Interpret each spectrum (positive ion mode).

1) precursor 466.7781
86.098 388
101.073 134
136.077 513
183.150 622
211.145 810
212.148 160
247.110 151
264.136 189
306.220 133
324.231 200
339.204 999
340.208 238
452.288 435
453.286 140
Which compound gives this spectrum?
Small ions: 136.077 C8H10NO+, 86.098 C5H12N+. Possible markers: 136.077 (tyrosine immonium), 86.098 (leucine or isoleucine immonium). RT 4.3 min.

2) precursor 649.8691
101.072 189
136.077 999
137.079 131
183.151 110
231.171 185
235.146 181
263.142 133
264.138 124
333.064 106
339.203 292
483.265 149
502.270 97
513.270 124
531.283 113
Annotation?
Small ions: 136.077 C8H10NO+, 101.072 C4H9N2O+. Possible markers: 136.077 (tyrosine immonium). RT 4.3 min.

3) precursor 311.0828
92.051 97
108.046 374
127.052 40
141.055 53 <C7H9O3+>
154.063 129 <C6H8N3O2+>
155.070 79
156.013 354 <C6H6NO2S+>
156.078 999 <C6H10N3O2+>
157.081 47
173.059 90
218.024 75 <C6H8N3O4S+>
230.082 48
245.105 107 <C12H13N4O2+>
311.082 145 <C12H15N4O4S+ precursor>
Which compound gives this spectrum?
Likely Sulfadimethoxine, COc1cc(NS(=O)(=O)c2ccc(N)cc2)nc(OC)n1 (C12H14N4O4S, [M+H]+). Estimated probability 0.79. RT 4.3 min.
Ranked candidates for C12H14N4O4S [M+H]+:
Sulfadimethoxine, COc1cc(NS(=O)(=O)c2ccc(N)cc2)nc(OC)n1 0.79
sulphamoprine, COc1cc(OC)nc(NS(=O)(=O)c2ccc(N)cc2)n1 0.09
Sulfadoxine, COc1ncnc(NS(=O)(=O)c2ccc(N)cc2)c1OC 0.05
something else 0.07

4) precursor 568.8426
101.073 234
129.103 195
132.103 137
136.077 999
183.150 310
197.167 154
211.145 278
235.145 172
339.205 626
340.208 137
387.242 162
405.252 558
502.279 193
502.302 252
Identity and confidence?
Small ions: 136.077 C8H10NO+, 129.103 C6H13N2O+. Possible markers: 136.077 (tyrosine immonium). RT 4.3 min.

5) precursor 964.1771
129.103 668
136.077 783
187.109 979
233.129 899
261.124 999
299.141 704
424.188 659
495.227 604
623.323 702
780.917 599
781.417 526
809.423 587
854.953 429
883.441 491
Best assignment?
Small ions: 136.077 C8H10NO+, 129.103 C6H13N2O+. Possible markers: 136.077 (tyrosine immonium). RT 4.4 min.

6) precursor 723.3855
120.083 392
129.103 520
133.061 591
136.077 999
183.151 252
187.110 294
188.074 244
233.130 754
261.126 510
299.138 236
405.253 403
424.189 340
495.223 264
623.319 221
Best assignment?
Small ions: 136.077 C8H10NO+. Possible markers: 136.077 (tyrosine immonium). RT 4.4 min.

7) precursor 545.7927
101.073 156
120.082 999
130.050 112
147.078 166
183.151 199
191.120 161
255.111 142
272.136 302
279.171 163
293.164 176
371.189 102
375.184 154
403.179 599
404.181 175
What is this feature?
Small ions: 130.050 C5H8NO3+, 120.082 C8H10N+. Possible markers: 120.082 (phenylalanine immonium). RT 4.4 min.

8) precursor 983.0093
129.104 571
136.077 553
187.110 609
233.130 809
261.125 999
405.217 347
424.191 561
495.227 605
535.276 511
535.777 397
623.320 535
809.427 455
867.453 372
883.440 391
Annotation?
Small ions: 136.077 C8H10NO+. Possible markers: 136.077 (tyrosine immonium). RT 4.4 min.

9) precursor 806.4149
141.104 150 <C7H13N2O+>
169.099 236 <C8H13N2O2+>
199.109 138 <C9H15N2O3+>
227.105 597
265.158 135 <C14H21N2O3+>
316.168 145 <C17H22N3O3+>
326.174 482
473.243 106
491.254 886
492.257 271
542.265 136
638.324 125
641.333 218
806.415 999 <C41H56N7O10+ precursor>
Annotation?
Likely CC(N)C(=O)N1CCCC1C(=O)NC(Cc1ccccc1)C(=O)N1CCCC1C(=O)NC(CCC(=O)O)C(=O)NC(C(=O)NC(Cc1ccccc1)C(=O)O)C(C)C or a close isomer (C41H55N7O10, [M+H]+). Estimated probability 0.74. RT 4.5 min.
Ranked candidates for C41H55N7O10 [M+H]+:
CC(N)C(=O)N1CCCC1C(=O)NC(Cc1ccccc1)C(=O)N1CCCC1C(=O)NC(CCC(=O)O)C(=O)NC(C(=O)NC(Cc1ccccc1)C(=O)O)C(C)C 0.74
something else 0.26

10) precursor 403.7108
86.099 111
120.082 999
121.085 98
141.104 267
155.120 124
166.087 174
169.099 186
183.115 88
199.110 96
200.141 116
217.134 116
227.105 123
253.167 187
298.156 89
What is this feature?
Small ions: 120.082 C8H10N+. Possible markers: 120.082 (phenylalanine immonium). RT 4.5 min.

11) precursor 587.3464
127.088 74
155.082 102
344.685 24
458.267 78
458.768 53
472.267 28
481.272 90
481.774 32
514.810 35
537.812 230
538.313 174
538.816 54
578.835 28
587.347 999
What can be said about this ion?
Small ions: 127.088 C6H11N2O+. RT 4.5 min.

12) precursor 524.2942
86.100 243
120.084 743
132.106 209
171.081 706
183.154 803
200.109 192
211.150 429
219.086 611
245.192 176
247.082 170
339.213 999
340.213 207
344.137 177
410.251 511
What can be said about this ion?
No annotation. RT 5.1 min.

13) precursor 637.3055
147.117 86 <C11H15+>
239.046 60 <C4H17O7P2+>
337.024 369
338.028 58
393.087 456 <C15H23O8P2+>
394.091 78
469.118 65 <C21H27O8P2+>
525.180 358 <C25H35O8P2+>
526.183 116
581.242 999 <C29H43O8P2+>
582.246 360
583.249 60
637.305 349 <C33H51O8P2+ precursor>
Best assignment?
Tentative composition C33H51O8P2+. Estimated probability 0.58. RT 8.8 min.

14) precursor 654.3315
147.116 83
337.017 113 <C18H11O3P2+>
393.087 301 <C15H23O8P2+>
525.179 253
526.182 99
581.245 999 <C29H43O8P2+>
582.247 368
583.254 60
637.307 546 <C33H51O8P2+>
638.309 389
639.301 51
Which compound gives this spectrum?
Tentative composition C33H54NO8P2+. The call may need more than this one scan. Estimated probability 0.65. RT 8.8 min.
Ranked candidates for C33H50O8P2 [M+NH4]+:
CC(C)(C)c1ccc(OP2(=O)OCC3(CO2)COP(=O)(Oc2ccc(C(C)(C)C)cc2C(C)(C)C)OC3)c(C(C)(C)C)c1 0.34
something else 0.66

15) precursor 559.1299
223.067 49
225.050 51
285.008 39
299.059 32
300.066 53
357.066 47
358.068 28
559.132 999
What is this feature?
Likely siloxane background ion. This scan alone may not settle the call. Estimated probability 0.93. RT 8.9 min.

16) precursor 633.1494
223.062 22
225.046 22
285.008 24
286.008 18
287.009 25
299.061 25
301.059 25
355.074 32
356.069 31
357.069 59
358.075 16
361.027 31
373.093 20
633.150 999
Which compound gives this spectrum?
Likely siloxane background ion. This scan alone may not settle the call. Estimated probability 0.93. RT 9.5 min.

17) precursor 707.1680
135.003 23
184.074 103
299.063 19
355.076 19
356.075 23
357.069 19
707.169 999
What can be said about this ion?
Likely siloxane background ion. This scan alone may not settle the call. Estimated probability 0.93. RT 10.0 min.

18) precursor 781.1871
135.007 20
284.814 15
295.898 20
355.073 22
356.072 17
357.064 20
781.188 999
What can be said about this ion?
Likely siloxane background ion. This scan alone may not settle the call. Estimated probability 0.93. RT 10.5 min.

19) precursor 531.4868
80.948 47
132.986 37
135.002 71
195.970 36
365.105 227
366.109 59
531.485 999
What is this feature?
Ion formula C32H64N2NaO2+; adduct and structure open. This ion alone may not settle the call. RT 11.1 min.

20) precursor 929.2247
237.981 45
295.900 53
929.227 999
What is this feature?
Likely siloxane background ion. This scan alone may not settle the call. Estimated probability 0.93. RT 11.4 min.

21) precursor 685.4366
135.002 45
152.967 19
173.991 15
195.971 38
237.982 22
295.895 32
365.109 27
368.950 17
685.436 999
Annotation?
Ion formula C42H63NaO4P+; adduct and structure open. This ion alone may not settle the call. RT 11.7 min.

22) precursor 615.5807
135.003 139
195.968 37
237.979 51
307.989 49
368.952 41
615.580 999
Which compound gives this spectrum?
Likely inorganic or metal-containing ion. Estimated probability 0.65. RT 11.8 min.

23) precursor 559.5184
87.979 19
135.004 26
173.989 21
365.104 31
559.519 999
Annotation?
Ion formula C34H68N2NaO2+; adduct and structure open. This ion alone may not settle the call. RT 11.9 min.

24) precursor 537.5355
281.294 148
282.279 999 <C18H36NO+>
283.282 220
284.287 33
299.306 225 <C18H39N2O+>
300.306 47
537.538 33 <C34H69N2O2+ precursor>
What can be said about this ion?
Tentatively N-[2-(hexadecanoylamino)ethyl]hexadecanamide, CCCCCCCCCCCCCCCC(=O)NCCNC(=O)CCCCCCCCCCCCCCC or a related isomer (C34H68N2O2, [M+H]+). This scan alone may not settle the call. Estimated probability 0.60. RT 12.0 min.
Ranked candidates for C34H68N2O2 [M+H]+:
N-[2-(hexadecanoylamino)ethyl]hexadecanamide, CCCCCCCCCCCCCCCC(=O)NCCNC(=O)CCCCCCCCCCCCCCC 0.60
something else 0.40

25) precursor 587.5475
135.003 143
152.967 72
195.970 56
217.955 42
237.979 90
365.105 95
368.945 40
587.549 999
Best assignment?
Likely inorganic or metal-containing ion. Estimated probability 0.80. RT 13.0 min.

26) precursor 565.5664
135.004 56
195.972 44
281.295 196 <C18H37N2+>
282.279 999 <C18H36NO+>
283.282 218
299.304 270
300.308 80
309.325 165
310.310 892 <C20H40NO+>
311.313 257
327.337 239 <C20H43N2O+>
328.341 92
365.112 59
565.565 96 <C36H73N2O2+ precursor>
Identity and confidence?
Tentative composition C36H73N2O2+. The call may need more than this one scan. Estimated probability 0.83. RT 13.1 min.
Ranked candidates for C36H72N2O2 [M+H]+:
N-[2-(hexadecanoylamino)ethyl]octadecanamide, CCCCCCCCCCCCCCCCCC(=O)NCCNC(=O)CCCCCCCCCCCCCCC 0.11
CCCCCCCCCCCCCCCC(=O)NCCN(CC)C(=O)CCCCCCCCCCCCCCC (in silico) 0.05
something else 0.84

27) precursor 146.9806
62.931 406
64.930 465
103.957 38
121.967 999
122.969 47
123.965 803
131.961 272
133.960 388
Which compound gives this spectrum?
Likely inorganic or metal-containing ion. Estimated probability 0.80. RT 13.1 min.

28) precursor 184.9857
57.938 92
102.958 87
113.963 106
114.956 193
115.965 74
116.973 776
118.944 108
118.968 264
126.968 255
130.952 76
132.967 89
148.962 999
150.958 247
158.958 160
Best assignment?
Likely inorganic or metal-containing ion. Estimated probability 0.80. RT 13.2 min.

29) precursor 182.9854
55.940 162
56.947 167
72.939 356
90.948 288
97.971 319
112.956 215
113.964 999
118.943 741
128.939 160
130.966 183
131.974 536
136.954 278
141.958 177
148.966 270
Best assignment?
Likely inorganic or metal-containing ion. Estimated probability 0.80. RT 13.3 min.

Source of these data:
Source given for the study: food metagenome
Acquired on: maXis
Sample: material: yogurt; method: C18 reversed-phase UHPLC, maXis Impact, positive mode; extract: ethanol
Study: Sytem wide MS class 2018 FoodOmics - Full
